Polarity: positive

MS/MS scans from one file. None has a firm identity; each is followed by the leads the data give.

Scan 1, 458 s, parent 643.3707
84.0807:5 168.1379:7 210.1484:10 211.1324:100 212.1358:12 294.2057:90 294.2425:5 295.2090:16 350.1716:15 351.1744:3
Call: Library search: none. No formula scored well. Small ions: 168.1379 C10H18NO+, 84.0807 C5H10N+.

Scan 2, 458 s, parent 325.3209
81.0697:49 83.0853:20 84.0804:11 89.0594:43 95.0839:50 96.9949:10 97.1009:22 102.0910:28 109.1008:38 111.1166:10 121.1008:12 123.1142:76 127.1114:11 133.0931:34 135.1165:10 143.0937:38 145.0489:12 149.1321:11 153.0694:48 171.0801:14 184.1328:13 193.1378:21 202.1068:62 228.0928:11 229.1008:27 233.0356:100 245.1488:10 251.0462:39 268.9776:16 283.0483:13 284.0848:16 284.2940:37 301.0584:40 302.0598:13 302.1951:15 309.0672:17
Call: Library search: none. No formula scored well. Small ions: 127.1114 C8H15O+, 121.1008 C9H13+, 111.1166 C8H15+, 109.1008 C8H13+, 102.0910 C5H12NO+, 97.1009 C7H13+, 89.0594 C4H9O2+, 84.0804 C5H10N+, 83.0853 C6H11+, 81.0697 C6H9+.

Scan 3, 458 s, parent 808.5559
95.0854:26[C7H11+] 109.1009:19[C8H13+] 121.1009:19[C9H13+] 123.1165:28[C9H15+] 125.0956:26[C8H13O+] 137.0958:17[C9H13O+] 147.1166:20[C11H15+] 149.1323:34[C11H17+] 163.1481:14[C12H19+] 167.1428:22[C11H19O+] 181.1218:70[C11H17O2+] 187.1477:24[C14H19+] 189.1633:45[C14H21+] 205.1582:39[C14H21O+] 207.1740:80[C14H23O+] 223.1687:20[C14H23O2+] 225.1842:69[C14H25O2+] 291.1581:16[C17H23O4+] 309.1690:20[C17H25O5+] 329.2475:26[C22H33O2+] 331.2634:14[C22H35O2+] 335.2207:22[C20H31O4+] 376.1497:14 377.1336:32 393.3146:14[C28H41O+] 411.3246:32[C28H43O2+] 429.3351:95[C28H45O3+] 430.3396:24 447.3466:27[C28H47O4+] 489.2588:15 532.3366:19 535.4724:36[C34H63O4+] 537.4861:100[C34H65O4+] 538.4898:17 549.4866:36[C35H65O4+] 551.5020:28[C35H67O4+]
Call: [M+NH4]+ of C45H74O11, probably oligomycin A, CCC1C=CC=CCC(C)C(O)C(C)(O)C(=O)C(C)C(O)C(C)C(=O)C(C)C(O)C(C)C=CC(=O)OC2C(C)C(CC1)OC1(CCC(C)C(CC(C)O)O1)C2C.
Chance of each structure for C45H74O11 [M+NH4]+: oligomycin A, CCC1C=CC=CCC(C)C(O)C(C)(O)C(=O)C(C)C(O)C(C)C(=O)C(C)C(O)C(C)C=CC(=O)OC2C(C)C(CC1)OC1(CCC(C)C(CC(C)O)O1)C2C: 0.78; CCC1C=CC=CCC(C)C(O)C(C)(O)C(=O)C(C)C(O)C(C)C(=O)C(C)C(O)C(C)C=CC(=O)OC2C(C)C(CC1)OC1(CCCC(CC(C)O)O1)C2CC: 0.06; none of these: 0.16

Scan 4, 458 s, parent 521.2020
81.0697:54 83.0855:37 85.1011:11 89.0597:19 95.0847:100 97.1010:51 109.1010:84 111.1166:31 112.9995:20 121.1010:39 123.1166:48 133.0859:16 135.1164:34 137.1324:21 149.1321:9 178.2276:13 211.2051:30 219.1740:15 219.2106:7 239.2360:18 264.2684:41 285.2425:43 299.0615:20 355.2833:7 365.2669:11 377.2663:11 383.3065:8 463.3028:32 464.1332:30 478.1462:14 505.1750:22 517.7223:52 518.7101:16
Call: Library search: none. No formula scored well. Small ions: 149.1321 C11H17+, 137.1324 C10H17+, 135.1164 C10H15+, 133.0859 C6H13O3+, 123.1166 C9H15+, 121.1010 C9H13+, 111.1166 C8H15+, 109.1010 C8H13+, 97.1010 C7H13+, 89.0597 C4H9O2+, 85.1011 C6H13+, 83.0855 C6H11+, 81.0697 C6H9+.

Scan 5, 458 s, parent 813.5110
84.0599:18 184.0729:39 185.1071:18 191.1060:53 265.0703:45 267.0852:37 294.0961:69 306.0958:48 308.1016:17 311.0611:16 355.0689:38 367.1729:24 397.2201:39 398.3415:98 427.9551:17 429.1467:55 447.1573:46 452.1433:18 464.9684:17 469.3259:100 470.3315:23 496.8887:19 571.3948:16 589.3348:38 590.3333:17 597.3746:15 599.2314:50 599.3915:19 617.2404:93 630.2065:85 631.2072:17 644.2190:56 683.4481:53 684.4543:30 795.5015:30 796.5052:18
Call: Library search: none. No formula scored well. Losses from the precursor: H2O to 795.5015.

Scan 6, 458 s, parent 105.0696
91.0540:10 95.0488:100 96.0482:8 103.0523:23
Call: The ion is C8H9+. Possibly formed in the source. Some main peaks are unassigned, so the spectrum may be mixed.

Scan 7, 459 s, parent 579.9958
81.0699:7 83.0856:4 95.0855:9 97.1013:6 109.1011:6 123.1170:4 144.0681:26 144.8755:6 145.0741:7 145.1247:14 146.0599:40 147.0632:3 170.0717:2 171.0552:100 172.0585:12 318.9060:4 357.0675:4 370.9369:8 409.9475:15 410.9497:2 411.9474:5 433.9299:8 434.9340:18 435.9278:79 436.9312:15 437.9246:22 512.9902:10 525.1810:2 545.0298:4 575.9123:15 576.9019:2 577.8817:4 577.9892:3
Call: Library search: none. No formula scored well. Small ions: 109.1011 C8H13+, 97.1013 C7H13+, 95.0855 C7H11+, 81.0699 C6H9+.

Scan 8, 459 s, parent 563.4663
209.1168:25[C12H17O3+] 210.1202:3 237.1117:100[C13H17O4+] 238.1151:14 265.1794:2 293.1743:19[C17H25O4+] 294.1777:3 507.4037:7[C31H55O5+] 508.4071:2
Call: Ion formula probably C35H63O5+.

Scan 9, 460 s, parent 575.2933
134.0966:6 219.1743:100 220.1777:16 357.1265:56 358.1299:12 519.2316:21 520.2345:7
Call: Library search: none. Ranked ion formulas (unconfirmed): C34H43N2O4S+ (84% of fragment height). Losses from the precursor: C4H8 to 519.2316. Small ions: 134.0966 C9H12N+.

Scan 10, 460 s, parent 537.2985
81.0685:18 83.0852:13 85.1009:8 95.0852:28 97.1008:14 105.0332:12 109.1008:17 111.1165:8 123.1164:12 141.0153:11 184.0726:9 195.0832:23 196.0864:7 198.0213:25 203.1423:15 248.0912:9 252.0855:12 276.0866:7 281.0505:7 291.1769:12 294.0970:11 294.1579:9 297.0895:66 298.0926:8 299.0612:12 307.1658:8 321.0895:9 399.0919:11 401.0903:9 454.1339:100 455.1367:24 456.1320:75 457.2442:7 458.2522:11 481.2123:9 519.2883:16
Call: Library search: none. No formula scored well. Losses from the precursor: H2O to 519.2883. Small ions: 123.1164 C9H15+, 111.1165 C8H15+, 109.1008 C8H13+, 97.1008 C7H13+, 95.0852 C7H11+, 85.1009 C6H13+, 83.0852 C6H11+.

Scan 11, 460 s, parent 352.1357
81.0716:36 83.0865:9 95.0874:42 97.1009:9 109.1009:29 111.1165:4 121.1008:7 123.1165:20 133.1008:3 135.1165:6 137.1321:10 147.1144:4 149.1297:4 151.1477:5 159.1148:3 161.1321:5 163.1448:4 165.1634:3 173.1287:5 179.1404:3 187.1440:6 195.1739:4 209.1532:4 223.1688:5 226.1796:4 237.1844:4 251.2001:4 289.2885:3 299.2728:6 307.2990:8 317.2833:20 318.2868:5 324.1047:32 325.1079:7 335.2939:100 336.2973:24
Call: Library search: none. No formula scored well. Losses from the precursor: C2H4 to 324.1047. Small ions: 161.1321 C12H17+, 137.1321 C10H17+, 135.1165 C10H15+, 123.1165 C9H15+, 121.1008 C9H13+, 109.1009 C8H13+, 97.1009 C7H13+.

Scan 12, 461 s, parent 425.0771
198.0370:11[C12H8NS+] 199.0446:100[C12H9NS+•] 200.0479:12 201.0458:3 212.0526:5[C13H10NS+] 226.0317:61[C13H8NOS+] 227.0350:8 228.0327:2
Call: Ion formula probably C25H17N2OS2+.
Chance of each structure for C25H16N2OS2 [M+H]+: bis(10H-phenothiazin-2-yl)methanone, O=C(c1ccc2c(c1)Nc1ccccc1S2)c1ccc2c(c1)Nc1ccccc1S2: 0.44; none of these: 0.56

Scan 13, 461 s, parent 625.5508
89.0595:5 115.0863:83[C5H11N2O+] 116.0754:2 116.0897:5 133.0885:6 141.0655:4 157.0968:3 159.0760:3 233.2259:3 347.3051:9 348.3084:3 351.3000:11[C21H39N2O2+] 352.3036:3 357.3106:7[C20H41N2O3+] 365.3156:100[C22H41N2O2+] 366.2984:6 366.3190:27 367.3224:3 369.3105:6[C21H41N2O3+] 383.3261:62[C22H43N2O3+] 384.3296:18 385.3326:3 401.3367:7[C22H45N2O4+] 402.3398:2 607.5397:17[C37H71N2O4+] 608.5432:9 609.5458:2
Call: Ion C37H73N2O5+, likely [M+H]+ of C37H72N2O5; structure open. Likely class: Carboxylic acids and derivatives.
Chance of each structure for C37H72N2O5 [M+H]+: Ornithine-containing lipid, CC(C)CCCCCCCCCCCC(=O)OC(CCCCCCCCCCCC(C)C)CC(=O)NC(CCCN)C(=O)O: 0.13; none of these: 0.87

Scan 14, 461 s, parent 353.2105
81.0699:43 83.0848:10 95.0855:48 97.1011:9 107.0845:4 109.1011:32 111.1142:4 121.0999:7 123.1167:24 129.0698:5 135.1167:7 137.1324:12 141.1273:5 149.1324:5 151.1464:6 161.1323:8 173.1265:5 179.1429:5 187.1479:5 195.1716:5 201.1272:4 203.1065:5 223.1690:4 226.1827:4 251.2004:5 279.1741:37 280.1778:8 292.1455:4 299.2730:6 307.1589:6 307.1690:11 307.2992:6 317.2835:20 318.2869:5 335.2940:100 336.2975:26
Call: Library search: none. No formula scored well. Losses from the precursor: C2H6O to 307.1690. Small ions: 161.1323 C12H17+, 137.1324 C10H17+, 135.1167 C10H15+, 123.1167 C9H15+, 109.1011 C8H13+, 97.1011 C7H13+, 95.0855 C7H11+, 81.0699 C6H9+.

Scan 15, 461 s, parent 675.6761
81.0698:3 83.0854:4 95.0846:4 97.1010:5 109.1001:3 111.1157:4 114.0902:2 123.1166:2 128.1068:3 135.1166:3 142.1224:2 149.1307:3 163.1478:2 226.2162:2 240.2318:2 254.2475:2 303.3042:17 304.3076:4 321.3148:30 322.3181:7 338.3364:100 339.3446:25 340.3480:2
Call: The ion is C44H87N2O2+. Some main peaks are unassigned, so the spectrum may be mixed.
